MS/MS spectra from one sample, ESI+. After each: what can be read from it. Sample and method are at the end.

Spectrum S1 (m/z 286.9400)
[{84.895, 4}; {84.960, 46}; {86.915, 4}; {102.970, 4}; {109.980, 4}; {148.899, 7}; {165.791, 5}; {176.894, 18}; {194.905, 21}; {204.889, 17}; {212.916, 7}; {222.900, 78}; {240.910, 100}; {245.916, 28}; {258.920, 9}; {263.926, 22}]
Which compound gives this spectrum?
Likely inorganic or metal-containing ion. RT 4.7 min.

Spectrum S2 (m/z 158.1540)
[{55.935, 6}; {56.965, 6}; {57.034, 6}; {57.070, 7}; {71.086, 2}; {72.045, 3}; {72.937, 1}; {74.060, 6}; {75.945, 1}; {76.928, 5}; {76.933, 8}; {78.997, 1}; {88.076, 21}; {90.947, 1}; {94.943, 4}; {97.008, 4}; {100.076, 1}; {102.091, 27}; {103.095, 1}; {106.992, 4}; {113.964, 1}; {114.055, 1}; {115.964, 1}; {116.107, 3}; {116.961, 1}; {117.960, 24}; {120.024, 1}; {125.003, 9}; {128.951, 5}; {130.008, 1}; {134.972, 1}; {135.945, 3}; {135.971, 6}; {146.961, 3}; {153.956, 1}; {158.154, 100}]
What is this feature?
C9H20NO+; most likely C9H19NO as [M+H]+. No structure assigned. RT 4.6 min.

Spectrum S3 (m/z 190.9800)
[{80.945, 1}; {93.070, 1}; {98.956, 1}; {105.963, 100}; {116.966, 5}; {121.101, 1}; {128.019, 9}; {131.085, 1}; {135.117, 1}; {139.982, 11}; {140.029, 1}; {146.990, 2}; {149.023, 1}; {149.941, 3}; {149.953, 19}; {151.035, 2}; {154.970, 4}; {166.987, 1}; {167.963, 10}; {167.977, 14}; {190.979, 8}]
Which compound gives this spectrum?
Likely inorganic or metal-containing ion. RT 4.4 min.

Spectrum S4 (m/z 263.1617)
[{53.987, 2}; {63.939, 3}; {64.984, 2}; {67.054, 4} = C5H7+; {79.054, 4} = C6H7+; {81.070, 4} = C6H9+; {84.960, 6}; {93.070, 11} = C7H9+; {95.086, 3} = C7H11+; {107.086, 6} = C8H11+; {121.101, 18} = C9H13+; {135.117, 3} = C10H15+; {185.134, 3}; {188.988, 3}; {199.064, 17}; {208.069, 3}; {217.075, 5}; {245.190, 3}; {263.161, 100} = C14H24NaO3+ precursor]
What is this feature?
Tentative composition C14H24NaO3+. A better scan would help confirm this. RT 4.8 min.

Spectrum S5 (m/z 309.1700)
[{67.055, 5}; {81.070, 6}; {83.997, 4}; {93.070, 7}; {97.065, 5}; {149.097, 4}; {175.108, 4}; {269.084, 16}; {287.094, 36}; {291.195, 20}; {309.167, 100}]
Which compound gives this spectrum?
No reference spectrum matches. No confident formula. Fragments with one fitting formula: 149.097 C10H13O+, 97.065 C6H9O+, 93.070 C7H9+, 81.070 C6H9+, 67.055 C5H7+. RT 4.7 min.

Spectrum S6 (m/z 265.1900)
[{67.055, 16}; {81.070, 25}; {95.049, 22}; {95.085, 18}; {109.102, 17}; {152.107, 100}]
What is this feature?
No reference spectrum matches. Ranked ion formulas (unconfirmed): C15H25N2O2+ (score 0.56, explains 87%). If right, neutral C15H24N2O2, [M+H]+. Assuming C15H25N2O2+: fragment formulas: 152.107 C9H14NO+, 109.102 C8H13+, 95.085 C7H11+, 95.049 C6H7O+, 81.070 C6H9+, 67.055 C5H7+. RT 4.5 min.

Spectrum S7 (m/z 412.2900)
[{50.074, 2}; {57.034, 4}; {59.050, 100} = C3H7O+; {87.044, 32} = C4H7O2+; {117.091, 41} = C6H13O2+; {175.133, 12} = C9H19O3+; {192.884, 3}; {203.128, 3}; {208.239, 3}; {247.081, 3}; {257.947, 3}; {395.263, 3}]
Annotation?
Tentative composition C19H42NO8+. RT 4.6 min.
Candidates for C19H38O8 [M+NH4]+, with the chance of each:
10% CC(COC(C)COC(C)COC(C)COC(C)COC(C)CO)OC=O (in silico)
6% CC(O)COC(C)COC(C)COC(C)COC(C)COC(C)COC=O (in silico)
84% not listed

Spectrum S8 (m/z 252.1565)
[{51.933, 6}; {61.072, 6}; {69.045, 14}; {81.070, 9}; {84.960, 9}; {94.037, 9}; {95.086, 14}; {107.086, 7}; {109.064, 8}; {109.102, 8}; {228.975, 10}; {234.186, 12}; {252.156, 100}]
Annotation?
The ion is C12H23NNaO3+. Another ion of the same compound would help confirm this. RT 4.3 min.

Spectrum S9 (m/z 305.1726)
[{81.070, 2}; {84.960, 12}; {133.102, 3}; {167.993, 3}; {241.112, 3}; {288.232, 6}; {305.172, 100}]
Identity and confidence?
Tentative composition C16H26NaO4+. Another ion of the same compound would help confirm this. RT 4.6 min.

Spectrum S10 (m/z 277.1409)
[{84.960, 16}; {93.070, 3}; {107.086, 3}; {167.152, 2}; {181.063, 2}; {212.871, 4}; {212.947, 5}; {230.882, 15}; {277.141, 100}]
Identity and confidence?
Tentative composition C14H22NaO4+. Another ion of the same compound would help confirm this. RT 4.4 min.

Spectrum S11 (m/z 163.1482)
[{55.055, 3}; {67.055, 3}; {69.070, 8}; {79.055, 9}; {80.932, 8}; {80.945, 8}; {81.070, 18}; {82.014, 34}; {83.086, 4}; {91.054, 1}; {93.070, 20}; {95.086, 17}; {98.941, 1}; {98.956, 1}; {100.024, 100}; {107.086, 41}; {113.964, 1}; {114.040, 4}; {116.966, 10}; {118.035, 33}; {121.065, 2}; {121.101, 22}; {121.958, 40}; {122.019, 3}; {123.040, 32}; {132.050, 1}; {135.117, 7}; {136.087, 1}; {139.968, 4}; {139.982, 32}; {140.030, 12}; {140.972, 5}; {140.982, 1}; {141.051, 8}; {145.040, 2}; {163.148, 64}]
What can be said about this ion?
The ion is C12H19+. A better scan would help confirm this. Some main peaks are unassigned, so the spectrum may be mixed. RT 4.7 min.

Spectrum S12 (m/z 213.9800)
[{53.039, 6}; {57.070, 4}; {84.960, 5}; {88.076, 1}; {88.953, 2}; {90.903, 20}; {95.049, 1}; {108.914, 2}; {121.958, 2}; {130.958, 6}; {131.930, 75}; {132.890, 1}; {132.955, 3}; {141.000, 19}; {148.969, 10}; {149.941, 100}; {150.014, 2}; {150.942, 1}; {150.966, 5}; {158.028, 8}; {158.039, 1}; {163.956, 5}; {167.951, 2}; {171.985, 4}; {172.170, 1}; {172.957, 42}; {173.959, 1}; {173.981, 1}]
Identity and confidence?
Likely inorganic or metal-containing ion. RT 4.7 min.

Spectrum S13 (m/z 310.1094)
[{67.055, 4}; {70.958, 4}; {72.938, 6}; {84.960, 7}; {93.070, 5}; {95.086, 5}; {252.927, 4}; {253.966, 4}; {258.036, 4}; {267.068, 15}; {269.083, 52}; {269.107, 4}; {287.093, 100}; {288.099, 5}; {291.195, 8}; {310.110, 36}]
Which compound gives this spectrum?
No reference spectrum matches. No confident formula. Fragments with one fitting formula: 95.086 C7H11+, 93.070 C7H9+. RT 4.7 min.

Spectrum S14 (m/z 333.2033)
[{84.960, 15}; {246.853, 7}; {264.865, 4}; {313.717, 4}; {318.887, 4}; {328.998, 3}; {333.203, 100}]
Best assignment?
The ion is C18H30NaO4+. Another ion of the same compound would help confirm this. RT 4.8 min.

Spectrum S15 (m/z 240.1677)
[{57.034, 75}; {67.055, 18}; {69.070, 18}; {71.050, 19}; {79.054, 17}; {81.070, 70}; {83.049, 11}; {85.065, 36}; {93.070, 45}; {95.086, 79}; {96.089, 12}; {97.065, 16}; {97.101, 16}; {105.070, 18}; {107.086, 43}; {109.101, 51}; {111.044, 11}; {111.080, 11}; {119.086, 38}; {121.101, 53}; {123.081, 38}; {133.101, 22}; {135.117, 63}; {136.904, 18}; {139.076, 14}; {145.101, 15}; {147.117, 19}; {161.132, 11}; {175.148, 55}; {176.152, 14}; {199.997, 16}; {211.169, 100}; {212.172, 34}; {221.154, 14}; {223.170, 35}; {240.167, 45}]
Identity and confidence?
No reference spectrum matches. No confident formula. Fragments with one fitting formula: 97.101 C7H13+, 85.065 C5H9O+, 71.050 C4H7O+, 69.070 C5H9+, 57.034 C3H5O+. RT 4.4 min.

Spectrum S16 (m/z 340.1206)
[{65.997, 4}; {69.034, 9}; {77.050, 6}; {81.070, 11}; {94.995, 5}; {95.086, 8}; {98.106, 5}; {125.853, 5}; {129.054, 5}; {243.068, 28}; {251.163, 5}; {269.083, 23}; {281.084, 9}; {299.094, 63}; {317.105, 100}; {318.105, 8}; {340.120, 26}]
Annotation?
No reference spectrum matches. No confident formula. Fragments with one fitting formula: 95.086 C7H11+, 81.070 C6H9+, 69.034 C4H5O+. RT 4.9 min.

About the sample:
Mass spectrometer: Q Exactive
Study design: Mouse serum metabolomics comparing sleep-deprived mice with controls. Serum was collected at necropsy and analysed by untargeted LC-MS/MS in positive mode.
Run type: blank
Method: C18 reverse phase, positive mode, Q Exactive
Data set: ONR Primary - plasma
Keywords: sleep, GNPS, plasma, metabolomics
